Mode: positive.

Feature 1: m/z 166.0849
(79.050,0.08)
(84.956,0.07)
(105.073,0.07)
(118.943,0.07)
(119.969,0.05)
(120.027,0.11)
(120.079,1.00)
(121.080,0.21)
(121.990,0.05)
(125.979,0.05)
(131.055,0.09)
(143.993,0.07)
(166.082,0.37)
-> The ion is C9H12NO2+. This scan alone may not settle the call. tR 49 s.
Possible structures (probability): Cinnamic acid, O=C(O)C=Cc1ccccc1 as [M+NH4]+ 27%; Phenylalanine, NC(Cc1ccccc1)C(=O)O as [M+H]+ 5%; other 68%
Peak formulas, by exact mass: 120.079 C8H10N+

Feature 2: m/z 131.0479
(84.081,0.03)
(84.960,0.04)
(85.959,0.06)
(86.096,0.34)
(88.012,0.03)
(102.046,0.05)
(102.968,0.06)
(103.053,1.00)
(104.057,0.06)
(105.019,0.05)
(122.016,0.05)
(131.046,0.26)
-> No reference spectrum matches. No formula scored well. Neutral losses: CO to 103.053. tR 55 s.

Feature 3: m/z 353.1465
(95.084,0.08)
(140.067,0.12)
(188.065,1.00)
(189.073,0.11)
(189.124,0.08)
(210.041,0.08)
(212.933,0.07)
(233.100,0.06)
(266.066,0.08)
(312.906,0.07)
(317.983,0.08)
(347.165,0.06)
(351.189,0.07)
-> Best ion formula, uncertain: C18H22N2NaO4+. This scan alone may not settle the call. tR 55 s.
Peak formulas, by exact mass: 140.067 C5H11NNaO2+; 188.065 C9H11NNaO2+

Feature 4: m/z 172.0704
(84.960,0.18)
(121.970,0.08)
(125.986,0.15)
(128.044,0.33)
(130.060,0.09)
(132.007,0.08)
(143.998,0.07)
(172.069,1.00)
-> C6H9N3O3, seen as [M+H]+; assigned to Metronidazole, Cc1ncc([N+](=O)[O-])n1CCO. tR 84 s.

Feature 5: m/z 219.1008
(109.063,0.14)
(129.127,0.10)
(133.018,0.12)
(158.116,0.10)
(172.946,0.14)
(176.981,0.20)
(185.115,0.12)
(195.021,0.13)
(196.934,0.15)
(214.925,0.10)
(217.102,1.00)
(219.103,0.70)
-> Best ion formula, uncertain: C13H15O3+. This ion alone may not settle the call. tR 107 s.

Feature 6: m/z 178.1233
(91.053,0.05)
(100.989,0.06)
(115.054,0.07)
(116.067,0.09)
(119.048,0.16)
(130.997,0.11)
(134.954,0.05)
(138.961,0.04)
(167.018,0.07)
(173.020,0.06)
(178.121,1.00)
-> The ion is C11H16NO+. This scan alone may not settle the call. tR 111 s.

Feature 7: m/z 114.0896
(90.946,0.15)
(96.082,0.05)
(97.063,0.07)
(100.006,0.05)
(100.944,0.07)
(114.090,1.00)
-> Ion C6H12NO+, likely [M+H]+ of C6H11NO; structure open. tR 116 s.

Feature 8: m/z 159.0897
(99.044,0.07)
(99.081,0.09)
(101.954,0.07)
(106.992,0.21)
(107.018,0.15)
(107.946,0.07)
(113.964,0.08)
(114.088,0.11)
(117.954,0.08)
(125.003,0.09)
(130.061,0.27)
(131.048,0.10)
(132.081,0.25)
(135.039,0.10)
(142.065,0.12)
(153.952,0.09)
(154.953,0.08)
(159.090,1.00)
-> The ion is C10H11N2+. This scan alone may not settle the call. tR 117 s.

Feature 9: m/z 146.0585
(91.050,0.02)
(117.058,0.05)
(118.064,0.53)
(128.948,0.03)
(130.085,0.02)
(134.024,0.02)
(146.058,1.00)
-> The ion is C9H8NO+. This scan alone may not settle the call. tR 118 s.
Peak formulas, by exact mass: 118.064 C8H8N+; 146.058 C9H8NO+ precursor

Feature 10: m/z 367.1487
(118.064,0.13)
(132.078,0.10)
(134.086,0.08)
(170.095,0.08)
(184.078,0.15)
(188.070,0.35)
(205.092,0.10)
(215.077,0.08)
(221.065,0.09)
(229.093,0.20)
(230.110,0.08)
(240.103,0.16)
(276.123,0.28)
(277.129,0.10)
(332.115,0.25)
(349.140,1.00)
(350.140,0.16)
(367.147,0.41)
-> Best ion formula, uncertain: C17H23N2O7+. This scan alone may not settle the call. tR 121 s.
Possible structures for C17H22N2O7 [M+H]+ (probability): O=C(O)C(Cc1c[nH]c2ccccc12)NCC(=O)C(O)C(O)C(O)CO 15%; N-(1-Deoxy-1-fructosyl)tryptophan, O=C(O)C(Cc1c[nH]c2ccccc12)NCC1(O)OC(CO)C(O)C1O 14%; O=C(O)C(Cc1c[nH]c2ccccc12)NCC1(O)OCC(O)C(O)C1O 4%; O=C(O)C(Cc1c[nH]c2ccccc12)NC1(CO)OCC(O)C(O)C1O 3%; O=C(O)C(Cc1c[nH]c2ccccc12)NC1OC(CO)C(O)C(O)C1O 3%; other 61%
Peak formulas, by exact mass: 118.064 C8H8N+; 170.095 C12H12N+; 188.070 C11H10NO2+; 221.065 C8H13O7+; 240.103 C15H14NO2+; 276.123 C15H18NO4+; 349.140 C17H21N2O6+; 367.147 C17H23N2O7+ precursor

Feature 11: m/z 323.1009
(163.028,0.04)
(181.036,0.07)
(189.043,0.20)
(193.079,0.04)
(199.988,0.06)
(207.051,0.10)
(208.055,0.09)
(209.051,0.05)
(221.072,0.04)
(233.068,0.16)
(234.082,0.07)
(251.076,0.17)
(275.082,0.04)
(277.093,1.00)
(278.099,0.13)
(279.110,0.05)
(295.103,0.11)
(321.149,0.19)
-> Best ion formula, uncertain: C18H15N2O4+. This scan alone may not settle the call. tR 130 s.
Peak formulas, by exact mass: 233.068 C15H9N2O+; 275.082 C17H11N2O2+; 277.093 C17H13N2O2+; 279.110 C17H15N2O2+; 295.103 C17H15N2O3+

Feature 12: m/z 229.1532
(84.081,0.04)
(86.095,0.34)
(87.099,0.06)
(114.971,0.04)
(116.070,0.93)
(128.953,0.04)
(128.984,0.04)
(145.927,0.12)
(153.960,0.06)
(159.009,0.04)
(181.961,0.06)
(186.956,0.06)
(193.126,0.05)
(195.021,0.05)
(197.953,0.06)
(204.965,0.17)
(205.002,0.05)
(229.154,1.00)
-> Ion C11H21N2O3+, likely [M+H]+ of C11H20N2O3; structure open. This scan alone may not settle the call. tR 132 s.
Possible structures for C11H20N2O3 [M+H]+ (probability): H-Ile-Pro-OH, CCC(C)C(N)C(=O)N1CCCC1C(=O)O 17%; Leucylproline, CC(C)CC(N)C(=O)N1CCCC1C(=O)O 13%; other 70%
Peak formulas, by exact mass: 84.081 C5H10N+; 86.095 C5H12N+; 116.070 C5H10NO2+; 229.154 C11H21N2O3+ precursor

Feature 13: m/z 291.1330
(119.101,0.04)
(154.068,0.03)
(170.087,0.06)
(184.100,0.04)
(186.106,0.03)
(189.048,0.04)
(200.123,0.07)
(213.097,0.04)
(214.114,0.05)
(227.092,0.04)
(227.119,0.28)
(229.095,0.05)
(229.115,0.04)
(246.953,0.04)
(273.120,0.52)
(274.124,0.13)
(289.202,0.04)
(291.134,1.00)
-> Best ion formula, uncertain: C15H19N2O4+. tR 136 s.

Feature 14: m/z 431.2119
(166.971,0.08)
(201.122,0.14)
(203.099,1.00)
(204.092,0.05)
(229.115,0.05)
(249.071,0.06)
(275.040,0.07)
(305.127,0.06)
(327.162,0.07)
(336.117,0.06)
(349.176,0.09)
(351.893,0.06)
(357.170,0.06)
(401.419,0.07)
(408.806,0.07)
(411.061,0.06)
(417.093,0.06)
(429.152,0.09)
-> Ion C18H31N4O8+, likely [M+H]+ of C18H30N4O8; structure open. Class: Carboxylic acids and derivatives. This scan alone may not settle the call. tR 136 s.
Peak formulas, by exact mass: 201.122 C9H17N2O3+; 203.099 C8H15N2O4+; 249.071 C8H13N2O7+; 327.162 C14H23N4O5+; 336.117 C15H18N3O6+

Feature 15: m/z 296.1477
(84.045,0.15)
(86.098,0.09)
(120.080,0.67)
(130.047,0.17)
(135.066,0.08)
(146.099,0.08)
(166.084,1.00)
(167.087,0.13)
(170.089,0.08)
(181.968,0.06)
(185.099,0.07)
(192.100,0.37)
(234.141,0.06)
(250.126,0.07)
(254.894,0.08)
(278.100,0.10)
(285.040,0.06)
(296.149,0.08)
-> Ion C15H22NO5+, likely [M+H]+ of C15H21NO5; structure open. Class: Carboxylic acids and derivatives. tR 136 s.
Peak formulas, by exact mass: 84.045 C4H6NO+; 120.080 C8H10N+; 130.047 C5H8NO3+; 135.066 C5H11O4+; 166.084 C9H12NO2+; 192.100 C11H14NO2+; 296.149 C15H22NO5+ precursor

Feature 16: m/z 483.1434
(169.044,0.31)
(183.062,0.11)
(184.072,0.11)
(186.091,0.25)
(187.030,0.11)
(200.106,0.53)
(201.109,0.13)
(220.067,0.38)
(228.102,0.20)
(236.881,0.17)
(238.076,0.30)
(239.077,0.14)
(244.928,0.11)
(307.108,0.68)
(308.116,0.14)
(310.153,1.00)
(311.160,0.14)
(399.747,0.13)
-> [M+H]+ of C19H20F2N6O7; a weak lead is O=C(O)C1OC(OC(Cn2cncn2)(Cn2cncn2)c2ccc(F)cc2F)C(O)C(O)C1O or something close to it. This scan alone may not settle the call. tR 138 s.
Possible structures for C19H20F2N6O7 [M+H]+ (probability): O=C(O)C1OC(OC(Cn2cncn2)(Cn2cncn2)c2ccc(F)cc2F)C(O)C(O)C1O 60%; other 40%

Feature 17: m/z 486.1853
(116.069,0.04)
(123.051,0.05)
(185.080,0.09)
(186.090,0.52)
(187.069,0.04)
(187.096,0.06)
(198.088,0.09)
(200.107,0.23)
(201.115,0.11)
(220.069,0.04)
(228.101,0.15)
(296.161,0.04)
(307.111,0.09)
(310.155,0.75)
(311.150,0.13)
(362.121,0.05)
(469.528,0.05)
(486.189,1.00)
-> [M+H]+ of C24H27N3O8; a weak lead is Cc1nccn1CC1CCc2c(c3cccc(OC4OC(C(=O)O)C(O)C(O)C4O)c3n2C)C1=O or something close to it. Class: Indoles and derivatives. tR 140 s.
Possible structures for C24H27N3O8 [M+H]+ (probability): Cc1nccn1CC1CCc2c(c3cccc(OC4OC(C(=O)O)C(O)C(O)C4O)c3n2C)C1=O 55%; other 45%
Peak formulas, by exact mass: 116.069 C5H10NO2+; 185.080 C9H13O4+; 186.090 C12H12NO+; 187.069 C7H11N2O4+; 200.107 C13H14NO+; 220.069 C10H10N3O3+; 228.101 C14H14NO2+; 310.155 C18H20N3O2+; 362.121 C18H20NO7+; 486.189 C24H28N3O8+ precursor

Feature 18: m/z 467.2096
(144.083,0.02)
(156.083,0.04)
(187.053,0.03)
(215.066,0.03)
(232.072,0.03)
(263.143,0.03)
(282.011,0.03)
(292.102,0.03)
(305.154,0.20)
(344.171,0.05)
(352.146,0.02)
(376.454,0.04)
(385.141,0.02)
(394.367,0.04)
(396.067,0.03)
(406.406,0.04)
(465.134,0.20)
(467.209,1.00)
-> Best ion formula, uncertain: C18H36NaO12+. This scan alone may not settle the call. tR 141 s.

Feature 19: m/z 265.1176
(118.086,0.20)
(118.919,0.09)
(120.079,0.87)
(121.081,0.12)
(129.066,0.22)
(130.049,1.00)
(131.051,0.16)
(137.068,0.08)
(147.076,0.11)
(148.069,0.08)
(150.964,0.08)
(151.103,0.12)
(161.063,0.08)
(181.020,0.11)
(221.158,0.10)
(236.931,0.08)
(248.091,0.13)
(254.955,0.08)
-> [M+H]+ of C13H16N2O4, probably Phenylacetylglutamine, NC(=O)CCC(NC(=O)Cc1ccccc1)C(=O)O. Class: Carboxylic acids and derivatives. tR 145 s.
Possible structures for C13H16N2O4 [M+H]+ (probability): Phenylacetylglutamine, NC(=O)CCC(NC(=O)Cc1ccccc1)C(=O)O 77%; other 23%
Peak formulas, by exact mass: 118.086 C5H12NO2+; 120.079 C8H10N+; 129.066 C5H9N2O2+; 130.049 C5H8NO3+; 147.076 C5H11N2O3+; 248.091 C13H14NO4+

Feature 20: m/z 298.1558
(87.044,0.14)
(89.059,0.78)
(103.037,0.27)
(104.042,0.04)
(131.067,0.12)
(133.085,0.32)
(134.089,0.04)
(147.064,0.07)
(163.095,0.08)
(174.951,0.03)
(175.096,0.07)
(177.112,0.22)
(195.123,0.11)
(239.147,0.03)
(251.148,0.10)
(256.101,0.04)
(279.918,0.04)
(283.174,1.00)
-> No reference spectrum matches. No formula scored well. Fragments with one fitting formula: 103.037 C4H7O3+, 89.059 C4H9O2+, 87.044 C4H7O2+. Commonly read as 89.059 (polyethylene glycol unit), though other structures fit. tR 145 s.

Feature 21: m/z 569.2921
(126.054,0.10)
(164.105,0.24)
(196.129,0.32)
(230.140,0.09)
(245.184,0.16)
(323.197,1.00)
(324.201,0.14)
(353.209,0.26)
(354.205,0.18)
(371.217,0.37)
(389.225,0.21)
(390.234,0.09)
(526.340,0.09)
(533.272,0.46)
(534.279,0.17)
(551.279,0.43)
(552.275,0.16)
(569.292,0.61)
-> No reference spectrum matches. No formula scored well. Neutral losses: H2O to 551.279, 2 H2O to 533.272, C6H12O6 to 389.225, C12H20O10 to 245.184. tR 153 s.

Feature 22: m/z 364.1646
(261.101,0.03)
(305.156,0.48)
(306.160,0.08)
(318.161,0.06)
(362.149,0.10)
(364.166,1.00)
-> Best ion formula, uncertain: C21H22N3O3+. tR 154 s.

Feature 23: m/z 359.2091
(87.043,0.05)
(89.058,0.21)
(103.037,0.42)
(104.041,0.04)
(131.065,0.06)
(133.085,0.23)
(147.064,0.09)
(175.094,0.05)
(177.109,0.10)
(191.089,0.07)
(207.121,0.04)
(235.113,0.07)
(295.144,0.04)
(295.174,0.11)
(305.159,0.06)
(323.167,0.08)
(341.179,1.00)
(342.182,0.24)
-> Reads as magnesium adduct ion (MgC17H35O4S+). tR 154 s.

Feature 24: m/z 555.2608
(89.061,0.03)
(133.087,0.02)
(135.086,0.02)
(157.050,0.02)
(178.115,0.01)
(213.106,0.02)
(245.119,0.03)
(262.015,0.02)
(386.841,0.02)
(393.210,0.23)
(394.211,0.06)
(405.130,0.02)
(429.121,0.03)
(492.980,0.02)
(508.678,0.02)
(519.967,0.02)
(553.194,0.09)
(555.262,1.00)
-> Ion C22H44NaO14+, likely [M+Na]+ of C22H44O14; structure open. This ion alone may not settle the call. tR 154 s.
Peak formulas, by exact mass: 133.087 C6H13O3+; 213.106 C9H18NaO4+; 429.121 C13H26NaO14+; 555.262 C22H44NaO14+ precursor

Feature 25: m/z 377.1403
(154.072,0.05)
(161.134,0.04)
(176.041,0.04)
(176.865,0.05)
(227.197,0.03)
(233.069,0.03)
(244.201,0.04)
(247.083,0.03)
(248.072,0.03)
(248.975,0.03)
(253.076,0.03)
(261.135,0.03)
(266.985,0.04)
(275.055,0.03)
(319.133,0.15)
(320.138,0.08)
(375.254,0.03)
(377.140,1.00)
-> Best ion formula, uncertain: C17H21N4O6+. This scan alone may not settle the call. tR 155 s.

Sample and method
Organism or sample type: Homo sapiens
Acquired on: maXis
Study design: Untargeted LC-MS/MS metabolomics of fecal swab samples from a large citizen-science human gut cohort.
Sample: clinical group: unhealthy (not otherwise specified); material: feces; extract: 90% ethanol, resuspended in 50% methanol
Dataset: AmericanGut3K dataset
